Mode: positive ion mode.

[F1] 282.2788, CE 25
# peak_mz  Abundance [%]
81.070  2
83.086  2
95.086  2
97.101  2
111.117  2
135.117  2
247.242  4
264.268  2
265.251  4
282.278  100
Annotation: Composition C18H36NO+; not identified further. Class: Fatty Acyls. May be an in-source fragment. (p = 1.00). RT 14.6 min.
Peak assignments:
- 282.278 = C18H36NO+ (precursor)
- 264.268 = C18H34N+
- 247.242 = C18H31+
- 135.117 = C10H15+
- 111.117 = C8H15+
- 97.101 = C7H13+
- 95.086 = C7H11+
- 83.086 = C6H11+
- 81.070 = C6H9+

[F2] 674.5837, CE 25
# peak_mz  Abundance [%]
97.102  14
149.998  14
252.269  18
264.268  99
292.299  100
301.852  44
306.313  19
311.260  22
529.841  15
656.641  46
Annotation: Composition C41H81KNO3+; not identified further. This ion alone may not settle the call. RT 14.6 min.

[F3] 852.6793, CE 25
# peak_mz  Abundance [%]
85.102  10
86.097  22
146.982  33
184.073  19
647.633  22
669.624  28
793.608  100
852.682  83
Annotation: Ion C48H96NNaO7P+, likely [M+Na]+ of C48H96NO7P; structure open. (p = 0.76). RT 14.6 min.
Peak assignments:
- 852.682 = C48H96NNaO7P+ (precursor)
- 793.608 = C45H87NaO7P+
- 146.982 = C2H5NaO4P+
- 86.097 = C5H12N+
- 85.102 = C6H13+

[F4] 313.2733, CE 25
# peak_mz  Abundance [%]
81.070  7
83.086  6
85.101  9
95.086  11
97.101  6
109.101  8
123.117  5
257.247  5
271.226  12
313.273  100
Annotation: Composition C19H37O3+; not identified further. (p = 1.00). RT 14.6 min.
Peak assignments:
- 313.273 = C19H37O3+ (precursor)
- 123.117 = C9H15+
- 109.101 = C8H13+
- 97.101 = C7H13+
- 95.086 = C7H11+
- 85.101 = C6H13+
- 83.086 = C6H11+
- 81.070 = C6H9+

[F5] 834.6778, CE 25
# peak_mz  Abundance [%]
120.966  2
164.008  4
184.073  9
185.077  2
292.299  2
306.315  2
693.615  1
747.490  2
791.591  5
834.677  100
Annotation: Formula: undetermined. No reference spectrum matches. RT 14.6 min.

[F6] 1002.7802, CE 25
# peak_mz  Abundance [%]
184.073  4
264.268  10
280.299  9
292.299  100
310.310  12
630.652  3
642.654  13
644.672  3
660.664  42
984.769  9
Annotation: Tentatively the lipid Hex2Cer 44:1;O2 (C56H107NO13, [M+H]+). (p = 0.60). RT 14.6 min.
Peak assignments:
- 984.769 = C56H106NO12+
- 660.664 = C44H86NO2+
- 642.654 = C44H84NO+
- 310.310 = C20H40NO+
- 292.299 = C20H38N+
- 280.299 = C19H38N+
- 264.268 = C18H34N+

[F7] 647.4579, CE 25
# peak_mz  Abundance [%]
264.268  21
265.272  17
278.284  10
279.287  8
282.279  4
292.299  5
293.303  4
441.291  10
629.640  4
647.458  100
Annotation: Tentative composition C42H64O3P+. This spectrum alone may not be enough to confirm it. RT 14.6 min.

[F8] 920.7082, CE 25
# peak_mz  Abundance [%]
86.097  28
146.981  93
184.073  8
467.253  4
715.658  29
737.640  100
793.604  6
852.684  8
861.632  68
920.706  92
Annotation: Tentative composition C52H100NNaO8P+. (p = 0.66). RT 14.6 min.
Peak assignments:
- 920.706 = C52H100NNaO8P+ (precursor)
- 467.253 = C23H41NaO6P+
- 146.981 = C2H5NaO4P+
- 86.097 = C5H12N+

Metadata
Organism or sample type: Homo sapiens
Mass spectrometer: ABI Sciex 6600 TripleTOF
Sample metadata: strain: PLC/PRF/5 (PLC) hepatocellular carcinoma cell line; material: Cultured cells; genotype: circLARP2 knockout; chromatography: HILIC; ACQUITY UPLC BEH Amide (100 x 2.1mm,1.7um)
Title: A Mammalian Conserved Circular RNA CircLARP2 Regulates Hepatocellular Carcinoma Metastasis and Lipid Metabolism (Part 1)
